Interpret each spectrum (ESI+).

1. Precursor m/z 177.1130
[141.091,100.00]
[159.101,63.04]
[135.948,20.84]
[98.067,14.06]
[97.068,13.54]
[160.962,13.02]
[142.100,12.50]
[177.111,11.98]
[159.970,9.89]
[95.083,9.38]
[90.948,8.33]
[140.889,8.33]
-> Best ion formula, uncertain: C8H17O4+. Estimated probability 0.59. Observed at 1.1 min.
Peak formulas, by exact mass: 141.091 C8H13O2+ | 159.101 C8H15O3+ | 177.111 precursor

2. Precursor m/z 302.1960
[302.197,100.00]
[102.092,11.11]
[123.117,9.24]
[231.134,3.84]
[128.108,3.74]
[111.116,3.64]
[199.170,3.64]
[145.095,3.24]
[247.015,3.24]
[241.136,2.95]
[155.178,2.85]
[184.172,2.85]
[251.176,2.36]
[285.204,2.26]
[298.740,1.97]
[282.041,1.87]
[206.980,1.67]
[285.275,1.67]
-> [M+H]+ of C15H27NO5; best candidate, uncertain: CC1(C)CC(OC(=O)CCC(=O)O)CC(C)(C)N1CCO. This scan alone may not settle the call. Estimated probability 0.60. Observed at 1.3 min.
Possible structures for C15H27NO5 [M+H]+ (probability): CC1(C)CC(OC(=O)CCC(=O)O)CC(C)(C)N1CCO, p=0.60 | CC1(C)CC(O)CC(C)(C)N1CCOC(=O)CCC(=O)O, p=0.04 | CCON1C(C)(C)CC(OC(=O)CCC(=O)O)CC1(C)C, p=0.03 | CC(O)N1C(C)(C)CC(OC(=O)CCC(=O)O)CC1(C)C, p=0.03 | none of these, p=0.30
Peak formulas, by exact mass: 102.092 C5H12NO+ | 111.116 C8H15+ | 123.117 C9H15+ | 128.108 C7H14NO+ | 155.178 C11H23+ | 184.172 C11H22NO+ | 199.170 C12H23O2+ | 302.197 precursor

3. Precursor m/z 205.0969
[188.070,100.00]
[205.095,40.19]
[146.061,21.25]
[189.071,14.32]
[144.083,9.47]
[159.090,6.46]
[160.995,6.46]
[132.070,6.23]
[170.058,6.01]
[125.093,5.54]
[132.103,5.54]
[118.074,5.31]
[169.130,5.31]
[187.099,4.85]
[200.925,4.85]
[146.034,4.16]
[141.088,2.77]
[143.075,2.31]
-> Likely Tryptophan, NC(Cc1c[nH]c2ccccc12)C(=O)O (C11H12N2O2, [M+H]+). Likely class: Indoles and derivatives. This scan alone may not settle the call. Estimated probability 0.72. Observed at 1.3 min.
Possible structures for C11H12N2O2 [M+H]+ (probability): Tryptophan, NC(Cc1c[nH]c2ccccc12)C(=O)O, p=0.72 | none of these, p=0.28
Peak formulas, by exact mass: 146.061 C9H8NO+ | 159.090 C10H11N2+ tryptophan immonium | 188.070 C11H10NO2+ | 205.095 precursor

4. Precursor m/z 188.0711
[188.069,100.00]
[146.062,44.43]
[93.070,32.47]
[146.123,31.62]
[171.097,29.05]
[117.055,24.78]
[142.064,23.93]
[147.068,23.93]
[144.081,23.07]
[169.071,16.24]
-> Best ion formula, uncertain: C11H10NO2+. Observed at 1.3 min.

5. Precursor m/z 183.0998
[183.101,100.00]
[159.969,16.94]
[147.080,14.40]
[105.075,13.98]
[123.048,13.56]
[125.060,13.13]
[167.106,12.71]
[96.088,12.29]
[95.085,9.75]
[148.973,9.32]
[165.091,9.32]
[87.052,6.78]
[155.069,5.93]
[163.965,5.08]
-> Best ion formula, uncertain: C10H15O3+. This scan alone may not settle the call. Observed at 1.4 min.

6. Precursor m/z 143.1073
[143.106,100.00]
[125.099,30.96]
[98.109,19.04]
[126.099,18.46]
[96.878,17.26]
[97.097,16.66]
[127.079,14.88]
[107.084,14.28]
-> Likely formula C8H14O2 ([M+H]+, ion C8H15O2+). Observed at 1.4 min.

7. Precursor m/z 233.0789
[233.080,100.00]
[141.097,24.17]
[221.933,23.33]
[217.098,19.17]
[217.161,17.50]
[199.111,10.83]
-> Best ion formula, uncertain: C11H14NaO4+. This scan alone may not settle the call. Observed at 1.4 min.

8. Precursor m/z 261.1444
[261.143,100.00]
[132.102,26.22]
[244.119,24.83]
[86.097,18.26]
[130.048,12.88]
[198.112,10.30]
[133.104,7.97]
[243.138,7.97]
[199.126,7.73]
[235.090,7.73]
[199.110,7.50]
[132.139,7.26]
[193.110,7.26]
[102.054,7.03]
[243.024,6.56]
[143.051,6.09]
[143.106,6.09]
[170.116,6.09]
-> Likely formula C11H20N2O5 ([M+H]+, ion C11H21N2O5+). Observed at 1.4 min.

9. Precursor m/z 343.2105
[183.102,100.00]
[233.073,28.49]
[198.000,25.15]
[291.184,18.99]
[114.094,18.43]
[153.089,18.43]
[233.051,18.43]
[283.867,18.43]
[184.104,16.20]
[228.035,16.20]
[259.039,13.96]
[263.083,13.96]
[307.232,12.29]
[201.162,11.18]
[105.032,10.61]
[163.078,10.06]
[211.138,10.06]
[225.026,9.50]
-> Best ion formula, uncertain: C16H32NaO6+. This scan alone may not settle the call. Much of the strong signal is not assigned to this ion. Observed at 1.5 min.

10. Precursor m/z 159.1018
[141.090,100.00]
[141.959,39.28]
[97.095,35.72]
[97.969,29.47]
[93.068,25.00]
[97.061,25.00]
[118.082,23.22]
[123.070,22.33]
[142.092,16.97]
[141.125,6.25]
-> Likely formula C8H14O3 ([M+H]+, ion C8H15O3+). Much of the strong signal is not assigned to this ion. Observed at 1.7 min.

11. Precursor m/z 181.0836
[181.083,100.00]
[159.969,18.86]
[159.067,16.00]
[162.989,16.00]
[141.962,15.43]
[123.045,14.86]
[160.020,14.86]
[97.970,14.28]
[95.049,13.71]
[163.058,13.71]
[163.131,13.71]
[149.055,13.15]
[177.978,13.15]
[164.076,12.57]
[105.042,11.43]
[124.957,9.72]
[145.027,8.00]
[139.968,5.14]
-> Composition C8H14NaO3+; not identified further. This ion alone may not settle the call. Much of the strong signal is not assigned to this ion. Observed at 1.7 min.

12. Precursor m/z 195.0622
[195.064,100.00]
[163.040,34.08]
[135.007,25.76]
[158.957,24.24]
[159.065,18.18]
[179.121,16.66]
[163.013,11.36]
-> Best ion formula, uncertain: C8H12NaO4+. This scan alone may not settle the call. Observed at 1.8 min.

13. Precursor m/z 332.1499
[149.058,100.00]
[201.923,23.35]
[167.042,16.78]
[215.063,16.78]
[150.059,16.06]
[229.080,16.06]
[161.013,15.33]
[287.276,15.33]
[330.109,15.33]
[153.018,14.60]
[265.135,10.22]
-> Best ion formula, uncertain: C18H22NO5+. This scan alone may not settle the call. Estimated probability 0.74. Observed at 1.8 min.
Peak formulas, by exact mass: 149.058 C9H9O2+ | 153.018 C7H5O4+

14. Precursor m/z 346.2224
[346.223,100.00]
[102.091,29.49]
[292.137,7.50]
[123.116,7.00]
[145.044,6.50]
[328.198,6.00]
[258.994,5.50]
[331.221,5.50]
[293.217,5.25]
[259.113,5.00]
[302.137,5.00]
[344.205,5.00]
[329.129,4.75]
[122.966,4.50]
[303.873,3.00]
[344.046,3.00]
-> Ranked ion formulas (unconfirmed): C17H32NO6+, score 0.11. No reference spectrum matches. Observed at 1.9 min.

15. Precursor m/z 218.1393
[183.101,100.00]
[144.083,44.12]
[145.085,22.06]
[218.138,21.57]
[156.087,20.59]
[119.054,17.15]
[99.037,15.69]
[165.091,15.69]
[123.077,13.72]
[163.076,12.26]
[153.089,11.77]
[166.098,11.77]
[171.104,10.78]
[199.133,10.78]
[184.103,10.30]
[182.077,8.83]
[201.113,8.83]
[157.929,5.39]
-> Best ion formula, uncertain: C10H20NO4+. Observed at 2.0 min.

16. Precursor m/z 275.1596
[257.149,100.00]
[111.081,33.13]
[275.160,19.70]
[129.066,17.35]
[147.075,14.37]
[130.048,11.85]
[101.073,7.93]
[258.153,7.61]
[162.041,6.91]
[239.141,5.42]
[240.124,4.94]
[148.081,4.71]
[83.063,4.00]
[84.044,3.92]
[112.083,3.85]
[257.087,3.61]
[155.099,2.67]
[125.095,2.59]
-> [M+H]+ of C12H22N2O5; best candidate, uncertain: N(2)-(3-hydroxy-3-methylhexanoyl)-glutamine, CCCC(C)(O)CC(=O)NC(CCC(N)=O)C(=O)O. Likely class: Carboxylic acids and derivatives. Estimated probability 0.58. Observed at 2.0 min.
Possible structures for C12H22N2O5 [M+H]+ (probability): N(2)-(3-hydroxy-3-methylhexanoyl)-glutamine, CCCC(C)(O)CC(=O)NC(CCC(N)=O)C(=O)O, p=0.58 | none of these, p=0.42
Peak formulas, by exact mass: 101.073 C4H9N2O+ | 111.081 C7H11O+ | 129.066 C5H9N2O2+ | 130.048 C5H8NO3+ | 147.075 C5H11N2O3+ | 162.041 C5H8NO5+ | 239.141 C12H19N2O3+ | 240.124 C12H18NO4+ | 257.149 C12H21N2O4+ | 275.160 precursor

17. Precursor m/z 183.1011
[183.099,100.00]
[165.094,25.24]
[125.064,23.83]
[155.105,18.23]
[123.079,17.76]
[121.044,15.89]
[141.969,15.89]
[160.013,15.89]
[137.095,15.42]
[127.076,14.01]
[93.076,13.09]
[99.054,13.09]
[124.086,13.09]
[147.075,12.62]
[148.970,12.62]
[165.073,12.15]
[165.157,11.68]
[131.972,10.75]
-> Losses from the precursor: CO to 155.105, CH2O2 to 137.095, C2H4O2 to 123.079. No confident formula. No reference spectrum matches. Observed at 2.0 min.

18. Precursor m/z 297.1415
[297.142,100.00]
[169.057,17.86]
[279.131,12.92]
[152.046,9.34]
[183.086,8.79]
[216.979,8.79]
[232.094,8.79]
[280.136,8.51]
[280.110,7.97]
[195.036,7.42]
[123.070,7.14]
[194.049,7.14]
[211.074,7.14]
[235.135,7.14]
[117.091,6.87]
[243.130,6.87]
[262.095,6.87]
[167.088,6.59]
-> Best ion formula, uncertain: C12H22N2NaO5+. This scan alone may not settle the call. Observed at 2.0 min.

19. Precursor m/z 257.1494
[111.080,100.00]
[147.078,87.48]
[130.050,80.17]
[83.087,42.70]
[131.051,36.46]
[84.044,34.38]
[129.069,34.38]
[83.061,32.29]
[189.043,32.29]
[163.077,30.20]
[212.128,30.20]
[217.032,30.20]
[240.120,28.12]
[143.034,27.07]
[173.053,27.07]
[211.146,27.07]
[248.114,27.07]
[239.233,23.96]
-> Losses from the precursor: CH3NO to 212.128, CH2O2 to 211.146. By mass alone: 83.087 C6H11+. No confident formula. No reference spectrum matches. Observed at 2.0 min.

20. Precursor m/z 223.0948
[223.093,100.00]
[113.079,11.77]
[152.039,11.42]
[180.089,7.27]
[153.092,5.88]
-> Best ion formula, uncertain: C10H16NaO4+. This ion alone may not settle the call. Observed at 2.0 min.

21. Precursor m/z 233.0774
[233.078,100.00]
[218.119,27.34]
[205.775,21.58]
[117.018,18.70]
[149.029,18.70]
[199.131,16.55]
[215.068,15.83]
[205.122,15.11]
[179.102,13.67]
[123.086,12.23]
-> Best ion formula, uncertain: C11H14NaO4+. This ion alone may not settle the call. Observed at 2.1 min.

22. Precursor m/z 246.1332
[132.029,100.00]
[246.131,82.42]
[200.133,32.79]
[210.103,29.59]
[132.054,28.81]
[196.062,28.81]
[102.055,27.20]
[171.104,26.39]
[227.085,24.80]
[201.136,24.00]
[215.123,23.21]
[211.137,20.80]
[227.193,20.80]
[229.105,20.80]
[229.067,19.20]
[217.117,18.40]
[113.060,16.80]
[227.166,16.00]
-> Best ion formula, uncertain: C11H20NO5+. This scan alone may not settle the call. Observed at 2.1 min.

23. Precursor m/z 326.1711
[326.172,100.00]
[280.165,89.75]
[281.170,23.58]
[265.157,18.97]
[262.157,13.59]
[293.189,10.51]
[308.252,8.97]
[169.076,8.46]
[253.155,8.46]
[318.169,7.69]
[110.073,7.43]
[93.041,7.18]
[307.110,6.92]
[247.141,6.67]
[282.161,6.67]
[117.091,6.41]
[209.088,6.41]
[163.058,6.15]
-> Likely formula C15H23N3O5 ([M+H]+, ion C15H24N3O5+). Likely class: Carboxylic acids and derivatives. This scan alone may not settle the call. Estimated probability 0.76. Observed at 2.1 min.
Possible structures for C15H23N3O5 [M+H]+ (probability): O=C(O)CCCCCCCC(=O)NC(Cc1cnc[nH]1)C(=O)O (in silico), p=0.14 | none of these, p=0.86
Peak formulas, by exact mass: 117.091 C6H13O2+ | 169.076 C11H9N2+ | 253.155 C13H21N2O3+ | 262.157 C14H20N3O2+ | 265.157 C14H21N2O3+ | 280.165 C14H22N3O3+ | 326.172 precursor

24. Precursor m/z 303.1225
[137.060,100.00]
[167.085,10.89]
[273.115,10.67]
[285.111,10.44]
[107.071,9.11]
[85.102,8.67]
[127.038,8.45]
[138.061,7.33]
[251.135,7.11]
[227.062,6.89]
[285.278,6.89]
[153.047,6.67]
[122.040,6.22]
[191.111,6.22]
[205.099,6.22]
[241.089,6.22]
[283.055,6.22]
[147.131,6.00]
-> Best ion formula, uncertain: C17H19O5+. Estimated probability 0.82. Observed at 2.2 min.
Possible structures for C17H18O5 [M+H]+ (probability): COc1ccc(CCC(=O)c2c(O)cc(C)cc2O)cc1O, p=0.07 | 1,3-bis(4-hydroxy-3-methoxyphenyl)propan-2-one, COc1cc(CC(=O)Cc2ccc(O)c(OC)c2)ccc1O, p=0.03 | none of these, p=0.90
Peak formulas, by exact mass: 85.102 C6H13+ | 107.071 C4H11O3+ | 127.038 C6H7O3+ | 137.060 C8H9O2+ | 167.085 C13H11+ | 241.089 C15H13O3+ | 273.115 C16H17O4+ | 285.111 C17H17O4+

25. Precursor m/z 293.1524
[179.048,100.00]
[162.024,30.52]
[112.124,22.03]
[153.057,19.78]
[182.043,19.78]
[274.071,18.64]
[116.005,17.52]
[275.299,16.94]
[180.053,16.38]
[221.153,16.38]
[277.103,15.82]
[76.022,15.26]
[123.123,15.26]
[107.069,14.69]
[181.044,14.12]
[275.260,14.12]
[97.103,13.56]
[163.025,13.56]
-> [M+H]+ of C12H24N2O4S; probably S-(1-hydroxy-3-methylhexan-3-yl)-cysteinylglycine, CCCC(C)(CCO)SCC(N)C(=O)NCC(=O)O or a near isomer. Estimated probability 0.70. Observed at 2.2 min.
Possible structures for C12H24N2O4S [M+H]+ (probability): S-(1-hydroxy-3-methylhexan-3-yl)-cysteinylglycine, CCCC(C)(CCO)SCC(N)C(=O)NCC(=O)O, p=0.70 | none of these, p=0.30
Peak formulas, by exact mass: 76.022 C2H6NS+ | 97.103 C7H13+ | 107.069 C4H11O3+ | 153.057 C5H13O3S+ | 162.024 C5H8NO3S+ | 179.048 C5H11N2O3S+

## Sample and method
Organism: Homo sapiens
Mass spectrometer: maXis
Method: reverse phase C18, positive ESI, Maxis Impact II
Clinical group: healthy
Time: Week 11
Material: skin swab, armpit
Data set: Lululemon clothes study
